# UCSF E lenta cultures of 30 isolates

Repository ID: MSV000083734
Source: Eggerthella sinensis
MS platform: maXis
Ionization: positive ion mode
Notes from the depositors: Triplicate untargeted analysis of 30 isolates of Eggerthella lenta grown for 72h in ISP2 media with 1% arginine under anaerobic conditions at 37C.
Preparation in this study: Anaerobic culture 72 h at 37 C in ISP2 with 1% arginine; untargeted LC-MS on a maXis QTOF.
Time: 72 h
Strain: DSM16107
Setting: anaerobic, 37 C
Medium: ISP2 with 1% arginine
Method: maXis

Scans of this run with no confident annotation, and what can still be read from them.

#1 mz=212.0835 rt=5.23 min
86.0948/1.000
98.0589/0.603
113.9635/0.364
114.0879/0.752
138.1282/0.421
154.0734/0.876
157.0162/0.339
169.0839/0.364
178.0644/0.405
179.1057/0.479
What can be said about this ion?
No confident match or formula.

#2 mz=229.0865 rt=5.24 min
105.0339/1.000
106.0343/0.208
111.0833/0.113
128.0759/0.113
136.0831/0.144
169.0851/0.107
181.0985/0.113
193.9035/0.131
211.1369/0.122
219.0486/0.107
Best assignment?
Ion formula probably C14H13O3+. Much of the strong signal is not assigned to this ion.

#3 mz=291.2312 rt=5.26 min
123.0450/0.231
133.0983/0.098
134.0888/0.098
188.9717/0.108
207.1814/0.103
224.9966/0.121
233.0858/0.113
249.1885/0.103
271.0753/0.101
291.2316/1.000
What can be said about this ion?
By mass alone: 123.0450 C7H7O2+.

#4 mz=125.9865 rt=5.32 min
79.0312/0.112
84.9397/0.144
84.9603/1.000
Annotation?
Reads as inorganic or metal-containing ion. This scan alone may not settle the call. Confidence 0.72.

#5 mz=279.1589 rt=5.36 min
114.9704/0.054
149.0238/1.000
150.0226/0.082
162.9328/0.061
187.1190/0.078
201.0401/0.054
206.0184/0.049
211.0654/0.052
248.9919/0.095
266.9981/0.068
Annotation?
C16H23O4+; most likely C16H22O4 as [M+H]+. No structure assigned. Likely class: Benzene and substituted derivatives. Confidence 0.90.
Peak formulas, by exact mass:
149.0238 C8H5O3+
Ranked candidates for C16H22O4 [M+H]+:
0.07 Diisobutyl phthalate, CC(C)COC(=O)c1ccccc1C(=O)OCC(C)C
0.07 Dibutyl phthalate, CCCCOC(=O)c1ccccc1C(=O)OCCCC
0.03 MEHP, CCCCC(CC)COC(=O)c1ccccc1C(=O)O
0.83 none of these

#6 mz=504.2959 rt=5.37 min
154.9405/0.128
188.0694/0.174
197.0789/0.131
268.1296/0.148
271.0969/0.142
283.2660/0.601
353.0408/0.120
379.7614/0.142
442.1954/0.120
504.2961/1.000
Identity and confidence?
No confident match or formula.

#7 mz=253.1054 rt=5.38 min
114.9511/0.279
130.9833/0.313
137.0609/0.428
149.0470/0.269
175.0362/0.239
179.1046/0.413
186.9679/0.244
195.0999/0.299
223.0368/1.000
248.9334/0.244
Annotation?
Mass differences fit C2H2O3 to 179.1046.

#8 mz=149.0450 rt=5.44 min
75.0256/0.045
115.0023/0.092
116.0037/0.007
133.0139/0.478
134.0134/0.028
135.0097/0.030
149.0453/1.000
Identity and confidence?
Ion formula probably C5H9O5+. This scan alone may not settle the call. Confidence 0.85.
Peak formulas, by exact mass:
149.0453 C5H9O5+ precursor
133.0139 C4H5O5+ (CH4 lost)
115.0023 C4H3O4+ (CH6O lost)

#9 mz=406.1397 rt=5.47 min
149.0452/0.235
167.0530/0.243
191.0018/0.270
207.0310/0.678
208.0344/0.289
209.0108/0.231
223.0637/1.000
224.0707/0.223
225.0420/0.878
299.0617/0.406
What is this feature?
Reads as siloxane background ion. Confidence 0.95.

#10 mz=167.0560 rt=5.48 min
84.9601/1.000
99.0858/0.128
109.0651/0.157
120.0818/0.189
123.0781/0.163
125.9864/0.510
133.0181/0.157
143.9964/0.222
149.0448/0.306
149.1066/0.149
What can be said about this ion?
Reads as siloxane background ion. This scan alone may not settle the call. Confidence 0.93.

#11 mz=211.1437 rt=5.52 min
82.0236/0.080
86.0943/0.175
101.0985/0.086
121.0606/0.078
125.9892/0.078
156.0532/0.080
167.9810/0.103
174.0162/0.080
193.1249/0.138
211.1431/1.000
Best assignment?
Ion formula C11H19N2O2+; adduct and structure open. This scan alone may not settle the call.

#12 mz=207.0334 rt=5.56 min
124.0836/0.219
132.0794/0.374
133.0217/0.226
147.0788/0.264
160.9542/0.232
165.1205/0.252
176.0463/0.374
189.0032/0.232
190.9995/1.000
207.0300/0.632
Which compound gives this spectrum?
Unknown.

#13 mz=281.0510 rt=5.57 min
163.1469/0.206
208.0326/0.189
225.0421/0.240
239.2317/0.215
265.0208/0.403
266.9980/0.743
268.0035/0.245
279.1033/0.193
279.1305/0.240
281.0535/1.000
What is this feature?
No annotation.

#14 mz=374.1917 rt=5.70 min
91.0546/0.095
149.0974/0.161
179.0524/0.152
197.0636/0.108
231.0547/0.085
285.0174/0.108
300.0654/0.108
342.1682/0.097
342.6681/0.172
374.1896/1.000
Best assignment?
By mass alone: 149.0974 C10H13O+, 91.0546 C7H7+.

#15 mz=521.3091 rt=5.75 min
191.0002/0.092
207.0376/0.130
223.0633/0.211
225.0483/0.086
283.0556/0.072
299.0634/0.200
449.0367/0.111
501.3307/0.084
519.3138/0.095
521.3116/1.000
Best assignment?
Reads as siloxane background ion. This scan alone may not settle the call. Confidence 0.93.

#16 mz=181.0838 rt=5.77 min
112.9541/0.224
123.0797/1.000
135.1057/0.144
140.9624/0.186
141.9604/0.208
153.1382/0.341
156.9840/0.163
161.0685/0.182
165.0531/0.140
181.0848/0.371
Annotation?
Ion formula probably C8H14NaO3+. The call may need more than this one scan.

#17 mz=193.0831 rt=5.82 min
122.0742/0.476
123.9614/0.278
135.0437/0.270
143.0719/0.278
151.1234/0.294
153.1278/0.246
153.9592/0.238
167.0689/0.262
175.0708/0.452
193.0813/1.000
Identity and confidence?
No annotation.

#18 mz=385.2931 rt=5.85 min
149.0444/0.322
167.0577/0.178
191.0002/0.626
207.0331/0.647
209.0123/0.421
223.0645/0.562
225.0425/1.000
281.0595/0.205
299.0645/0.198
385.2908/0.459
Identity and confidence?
Reads as siloxane background ion. Confidence 0.95.

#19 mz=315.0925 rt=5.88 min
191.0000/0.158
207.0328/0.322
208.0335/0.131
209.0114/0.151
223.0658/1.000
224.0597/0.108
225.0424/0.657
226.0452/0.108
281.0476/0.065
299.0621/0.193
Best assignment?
Reads as siloxane background ion. Confidence 0.95.

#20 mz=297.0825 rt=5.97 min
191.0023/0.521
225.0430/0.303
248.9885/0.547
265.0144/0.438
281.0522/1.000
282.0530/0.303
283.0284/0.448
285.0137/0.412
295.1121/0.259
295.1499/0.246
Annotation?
Tentatively Fluzinamide, CNC(=O)N1CC(Oc2cccc(C(F)(F)F)c2)C1 (C12H13F3N2O2, [M+Na]+). Much of the strong signal is not assigned to this ion.

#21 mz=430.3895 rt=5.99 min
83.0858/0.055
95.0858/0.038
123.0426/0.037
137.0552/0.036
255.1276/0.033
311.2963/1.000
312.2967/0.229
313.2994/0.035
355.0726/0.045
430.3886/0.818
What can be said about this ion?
Ion formula probably C25H52NO4+. This scan alone may not settle the call. Confidence 0.82.
Peak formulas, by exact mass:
430.3886 C25H52NO4+ precursor
311.2963 C20H39O2+
83.0858 C6H11+

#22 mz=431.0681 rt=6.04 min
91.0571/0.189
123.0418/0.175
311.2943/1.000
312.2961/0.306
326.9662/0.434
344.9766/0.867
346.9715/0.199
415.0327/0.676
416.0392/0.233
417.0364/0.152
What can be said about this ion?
No annotation.

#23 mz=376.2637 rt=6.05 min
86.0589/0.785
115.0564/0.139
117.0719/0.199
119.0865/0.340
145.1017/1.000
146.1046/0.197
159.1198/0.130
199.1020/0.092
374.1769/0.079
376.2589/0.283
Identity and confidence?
Ion formula C26H34NO+; adduct and structure open. This scan alone may not settle the call.

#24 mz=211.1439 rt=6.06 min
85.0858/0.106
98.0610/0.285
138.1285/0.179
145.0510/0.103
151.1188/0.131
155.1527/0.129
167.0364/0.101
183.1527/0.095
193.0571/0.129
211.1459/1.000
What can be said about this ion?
Tentatively Cyclo(proline-leucine), CC(C)CC1NC(=O)C2CCCN2C1=O or a related isomer (C11H18N2O2, [M+H]+).

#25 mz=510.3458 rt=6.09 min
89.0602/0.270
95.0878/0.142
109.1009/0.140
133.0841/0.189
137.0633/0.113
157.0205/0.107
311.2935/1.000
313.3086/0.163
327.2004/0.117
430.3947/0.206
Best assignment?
By mass alone: 109.1009 C8H13+, 89.0602 C4H9O2+.

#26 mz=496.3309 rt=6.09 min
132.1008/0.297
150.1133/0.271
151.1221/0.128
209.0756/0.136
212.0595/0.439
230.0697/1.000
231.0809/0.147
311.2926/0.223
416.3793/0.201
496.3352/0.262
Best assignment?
C24H50NO7S+; most likely C24H49NO7S as [M+H]+. No structure assigned. This scan alone may not settle the call. Confidence 0.86.
Peak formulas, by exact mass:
496.3352 C24H50NO7S+ precursor
230.0697 C6H16NO6S+
212.0595 C6H14NO5S+
150.1133 C6H16NO3+
Ranked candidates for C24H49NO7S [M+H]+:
0.17 CCCCCCCCCCCCCCCCCC(=O)OCCN(CCO)CCOS(=O)(=O)O (in silico)
0.83 none of these

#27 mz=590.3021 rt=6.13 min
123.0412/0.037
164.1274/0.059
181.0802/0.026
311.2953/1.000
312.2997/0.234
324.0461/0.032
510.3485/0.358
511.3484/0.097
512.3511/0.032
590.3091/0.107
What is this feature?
Ion formula probably C25H52NO10S2+. Confidence 0.67.
Peak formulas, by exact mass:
590.3091 C25H52NO10S2+ precursor
511.3484 C25H51O10+ (HNS2 lost)
510.3485 C25H52NO7S+ (SO3 lost)
311.2953 C20H39O2+
164.1274 C7H18NO3+
Ranked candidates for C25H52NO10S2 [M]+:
0.16 CCCCCCCCCCCCCCCCCC(=O)OCC[N+](C)(CCOS(=O)(=O)O)CCOS(=O)(=O)O (in silico)
0.84 none of these

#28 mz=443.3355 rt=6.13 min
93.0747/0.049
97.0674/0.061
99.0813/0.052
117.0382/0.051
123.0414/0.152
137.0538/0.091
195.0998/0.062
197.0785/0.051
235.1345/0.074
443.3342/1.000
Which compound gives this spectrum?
By mass alone: 99.0813 C6H11O+.

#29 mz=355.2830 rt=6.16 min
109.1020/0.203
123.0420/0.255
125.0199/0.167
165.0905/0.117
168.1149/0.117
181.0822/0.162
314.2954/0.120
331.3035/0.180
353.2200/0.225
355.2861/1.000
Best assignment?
By mass alone: 109.1020 C8H13+.

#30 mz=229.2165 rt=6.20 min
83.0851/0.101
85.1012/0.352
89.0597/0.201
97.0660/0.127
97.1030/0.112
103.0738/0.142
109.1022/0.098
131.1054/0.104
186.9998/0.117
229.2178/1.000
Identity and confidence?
Ion formula C14H29O2+; adduct and structure open. Likely class: Fatty Acyls. This scan alone may not settle the call. Confidence 0.98.
Peak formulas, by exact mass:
229.2178 C14H29O2+ precursor
109.1022 C8H13+
97.0660 C6H9O+
85.1012 C6H13+
83.0851 C6H11+

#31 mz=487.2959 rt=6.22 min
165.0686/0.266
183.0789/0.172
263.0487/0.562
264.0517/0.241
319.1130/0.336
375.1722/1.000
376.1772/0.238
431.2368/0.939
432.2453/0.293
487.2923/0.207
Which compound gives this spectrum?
Tentatively CC(C)(C)c1cc2c(c(C(C)(C)C)c1)OP(=O)(O)Oc1c(cc(C(C)(C)C)cc1C(C)(C)C)C2 (C29H43O4P, [M+H]+). Likely class: Organic phosphoric acids and derivatives. Confidence 0.51.
Peak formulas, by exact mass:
487.2923 C29H44O4P+ precursor
432.2453 C25H37O4P+•
431.2368 C25H36O4P+ (C4H8 lost)
375.1722 C21H28O4P+
183.0789 C6H16O4P+
165.0686 C6H14O3P+
Ranked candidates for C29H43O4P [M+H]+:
0.51 CC(C)(C)c1cc2c(c(C(C)(C)C)c1)OP(=O)(O)Oc1c(cc(C(C)(C)C)cc1C(C)(C)C)C2
0.03 COP1(=O)Oc2c(cc(C(C)(C)C)cc2C(C)(C)C)-c2cc(C(C)(C)C)cc(C(C)(C)C)c2O1
0.03 CC(C)(C)c1cc(C(C)(C)C)c2cc1Cc1cc(c(C(C)(C)C)cc1C(C)(C)C)OP(=O)(O)O2
0.43 none of these

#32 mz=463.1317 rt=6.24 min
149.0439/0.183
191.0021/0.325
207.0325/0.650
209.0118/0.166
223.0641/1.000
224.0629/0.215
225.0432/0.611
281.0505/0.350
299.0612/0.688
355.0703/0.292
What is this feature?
No annotation.

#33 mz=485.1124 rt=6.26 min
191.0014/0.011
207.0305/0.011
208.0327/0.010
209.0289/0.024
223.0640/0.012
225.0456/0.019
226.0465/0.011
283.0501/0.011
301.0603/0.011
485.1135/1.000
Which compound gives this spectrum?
Ion formula probably C23H21F3N2NaO3S+. This ion alone may not settle the call. Confidence 0.77.
Peak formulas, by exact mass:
485.1135 C23H21F3N2NaO3S+ precursor
223.0640 C12H9FN2Na+
207.0305 C5H10F3O3S+

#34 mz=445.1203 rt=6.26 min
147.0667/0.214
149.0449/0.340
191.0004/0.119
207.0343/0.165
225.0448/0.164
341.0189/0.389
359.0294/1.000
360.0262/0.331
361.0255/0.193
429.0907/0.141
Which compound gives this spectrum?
Ion formula probably C23H20F3N2O2S+. This ion alone may not settle the call.
